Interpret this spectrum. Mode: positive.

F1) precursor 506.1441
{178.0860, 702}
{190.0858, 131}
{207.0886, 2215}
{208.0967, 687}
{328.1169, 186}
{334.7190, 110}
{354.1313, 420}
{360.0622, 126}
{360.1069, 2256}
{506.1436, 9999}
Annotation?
Ion formula probably C27H24NO9+. This ion alone may not settle the call. tR 274 s.
Annotated peaks: 506.1436: precursor; 360.1069: C18H18NO7+; 328.1169: C18H18NO5+; 208.0967: C11H14NO3+; 207.0886: C11H13NO3+•; 190.0858: C11H12NO2+; 178.0860: C10H12NO2+

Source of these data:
Organism or sample type: Vitex agnus-castus
Instrument: Orbitrap Fusion
Setting: botanical garden, adult live plants
Material: flower
Title: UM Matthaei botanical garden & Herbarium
